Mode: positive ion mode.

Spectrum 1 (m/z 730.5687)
730.5729 999 C41H81NO7P+ precursor
339.2901 433 C21H39O3+
392.2934 233
589.5522 129
462.2955 35
712.5531 24
307.2997 24 C21H39O+
294.3173 20 C20H40N+
Annotation: A weak lead: PE O-36:2, C41H80NO7P, [M+H]+. Retention 7.7 min.

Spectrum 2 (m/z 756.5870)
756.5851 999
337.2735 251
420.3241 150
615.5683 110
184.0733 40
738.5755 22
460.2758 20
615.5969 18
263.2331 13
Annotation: Neutral losses: C2H8NO4P to 615.5683. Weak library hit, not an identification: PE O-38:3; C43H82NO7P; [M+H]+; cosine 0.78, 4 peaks. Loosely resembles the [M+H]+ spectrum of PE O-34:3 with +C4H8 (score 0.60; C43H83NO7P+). Retention 7.9 min.

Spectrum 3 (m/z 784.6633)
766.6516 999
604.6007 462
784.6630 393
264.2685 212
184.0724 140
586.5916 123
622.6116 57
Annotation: The ion is C46H90NO8+. Retention 8.0 min.

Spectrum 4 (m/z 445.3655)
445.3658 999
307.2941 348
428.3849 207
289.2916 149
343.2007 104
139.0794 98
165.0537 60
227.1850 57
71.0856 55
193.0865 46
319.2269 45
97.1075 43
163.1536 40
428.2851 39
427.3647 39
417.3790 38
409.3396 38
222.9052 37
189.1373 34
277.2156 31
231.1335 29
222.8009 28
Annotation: Tentative composition C29H49O3+. This spectrum alone may not be enough to confirm it. Retention 8.0 min.

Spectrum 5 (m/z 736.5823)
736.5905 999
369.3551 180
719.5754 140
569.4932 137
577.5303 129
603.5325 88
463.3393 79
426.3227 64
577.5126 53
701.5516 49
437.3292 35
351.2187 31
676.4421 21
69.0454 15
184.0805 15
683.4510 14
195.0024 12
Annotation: Tentative composition C47H78NO5+. A better scan would help confirm this. Retention 8.2 min.

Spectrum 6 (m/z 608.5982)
590.5871 999 C39H76NO2+
236.2379 290 C16H30N+
608.5958 272 C39H78NO3+ precursor
250.2511 94
572.5729 91
254.2485 56 C16H32NO+
Annotation: A weak lead: Cer 39:1;O2, C39H77NO3, [M+H]+. Retention 8.3 min.

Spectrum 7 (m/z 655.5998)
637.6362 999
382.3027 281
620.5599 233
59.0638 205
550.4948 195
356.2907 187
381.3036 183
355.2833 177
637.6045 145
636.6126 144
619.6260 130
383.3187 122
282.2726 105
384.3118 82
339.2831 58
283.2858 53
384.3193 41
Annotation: Tentative composition C39H79N2O5+. Another ion of the same compound would help confirm this. Retention 8.5 min.

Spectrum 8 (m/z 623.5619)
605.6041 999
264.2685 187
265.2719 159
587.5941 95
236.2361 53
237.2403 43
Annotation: Tentative composition C39H75O5+. Some main peaks are unassigned, so the spectrum may be mixed. Retention 8.5 min.

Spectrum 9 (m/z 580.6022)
580.6081 999 C38H78NO2+ precursor
563.5784 293 C38H75O2+
268.3017 258 C18H38N+
562.5845 114
562.5711 99
562.6161 79
312.3301 74
88.1147 31
59.0632 26
Annotation: Ion C38H78NO2+, likely [M+H]+ of C38H77NO2; structure open. A better scan would help confirm this. Retention 8.6 min.
Candidates for C38H77NO2 [M+H]+, with the chance of each: N-(1-hydroxyoctadecan-2-yl)icosanamide, CCCCCCCCCCCCCCCCCCCC(=O)NC(CO)CCCCCCCCCCCCCCCC, p=30% | N-[(2S,3R)-3-hydroxyoctadecan-2-yl]icosanamide, CCCCCCCCCCCCCCCCCCCC(=O)NC(C)C(O)CCCCCCCCCCCCCCC, p=7% | other, p=63%

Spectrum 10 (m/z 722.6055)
369.3505 999 C27H45+
722.6026 445 C47H80NO4+ precursor
319.2254 111 C20H31O3+
687.5865 100
301.2146 60
687.5590 55
705.4786 53
233.2390 45
Annotation: Probably CE 20:4;O2, C47H76O4, as [M+NH4]+. Retention 8.6 min.

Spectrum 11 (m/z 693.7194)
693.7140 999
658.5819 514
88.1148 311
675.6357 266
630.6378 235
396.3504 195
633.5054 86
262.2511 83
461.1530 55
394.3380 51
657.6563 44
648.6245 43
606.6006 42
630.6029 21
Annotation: Reads as inorganic or metal-containing ion. A better scan would help confirm this. Retention 8.7 min.

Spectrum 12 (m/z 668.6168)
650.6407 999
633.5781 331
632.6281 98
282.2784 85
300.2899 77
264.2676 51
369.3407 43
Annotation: The ion is C41H82NO5+. A better scan would help confirm this. Retention 8.7 min.

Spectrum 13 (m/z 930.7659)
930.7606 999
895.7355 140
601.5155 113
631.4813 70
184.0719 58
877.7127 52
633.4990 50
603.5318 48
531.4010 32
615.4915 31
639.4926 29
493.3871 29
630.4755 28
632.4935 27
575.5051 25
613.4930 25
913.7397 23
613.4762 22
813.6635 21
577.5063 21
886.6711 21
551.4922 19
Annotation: Neutral losses: NH3 to 913.7397, H2O + NH3 to 895.7355. Retention 8.8 min.

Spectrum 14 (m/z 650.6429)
632.6313 999 C42H82NO2+
650.6408 295 C42H84NO3+ precursor
264.2681 295 C18H34N+
614.6224 115 C42H80NO+
278.2834 97 C19H36N+
282.2775 48
Annotation: A weak lead: Cer 42:1;O2, C42H83NO3, [M+H]+. Retention 8.9 min.

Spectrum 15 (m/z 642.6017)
607.5643 999 C39H75O4+
341.3031 204
642.6041 109 C39H80NO5+ precursor
Annotation: Tentative composition C39H80NO5+. Retention 8.9 min.

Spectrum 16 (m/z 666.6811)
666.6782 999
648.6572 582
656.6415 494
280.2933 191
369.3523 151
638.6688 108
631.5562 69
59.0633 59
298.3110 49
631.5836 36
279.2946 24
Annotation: Reads as inorganic or metal-containing ion. Retention 9.0 min.

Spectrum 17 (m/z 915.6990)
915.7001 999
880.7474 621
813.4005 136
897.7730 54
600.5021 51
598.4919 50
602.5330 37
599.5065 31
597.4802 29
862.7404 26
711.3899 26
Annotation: The ion is C57H96NaO7+. Another ion of the same compound would help confirm this. Retention 9.0 min.

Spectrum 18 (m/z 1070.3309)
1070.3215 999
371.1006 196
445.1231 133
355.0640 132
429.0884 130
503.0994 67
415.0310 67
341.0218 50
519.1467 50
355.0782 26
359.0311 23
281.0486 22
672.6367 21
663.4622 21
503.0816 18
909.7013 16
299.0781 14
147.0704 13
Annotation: Reads as siloxane background ion. Retention 9.0 min.

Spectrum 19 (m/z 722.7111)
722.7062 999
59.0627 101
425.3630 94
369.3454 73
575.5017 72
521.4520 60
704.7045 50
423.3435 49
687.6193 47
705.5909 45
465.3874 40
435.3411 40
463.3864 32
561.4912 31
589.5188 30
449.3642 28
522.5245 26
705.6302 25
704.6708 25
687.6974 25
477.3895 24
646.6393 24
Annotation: Neutral losses: H2O to 704.7045. Retention 9.2 min.

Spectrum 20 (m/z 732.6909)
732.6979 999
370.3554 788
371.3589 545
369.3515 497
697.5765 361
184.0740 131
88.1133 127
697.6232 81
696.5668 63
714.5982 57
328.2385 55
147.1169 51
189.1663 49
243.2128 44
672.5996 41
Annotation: Low-mass fragments fit 147.1169 C11H15+, 88.1133 C5H14N+. Retention 9.2 min.

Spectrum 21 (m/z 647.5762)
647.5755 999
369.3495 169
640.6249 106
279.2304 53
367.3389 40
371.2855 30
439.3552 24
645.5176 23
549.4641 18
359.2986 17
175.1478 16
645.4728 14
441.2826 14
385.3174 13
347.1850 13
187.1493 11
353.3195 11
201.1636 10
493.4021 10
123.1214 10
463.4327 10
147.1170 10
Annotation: Ion C45H75O2+, likely [M+H]+ of C45H74O2; structure open. Retention 9.2 min.

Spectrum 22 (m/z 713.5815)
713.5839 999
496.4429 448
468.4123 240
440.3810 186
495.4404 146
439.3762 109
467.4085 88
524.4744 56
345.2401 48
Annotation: The ion is C47H78NaO3+. Another ion of the same compound would help confirm this. Retention 9.4 min.

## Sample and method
Sample metadata: method: reversed phase LC-QTOF; run type: pooled QC
Dataset: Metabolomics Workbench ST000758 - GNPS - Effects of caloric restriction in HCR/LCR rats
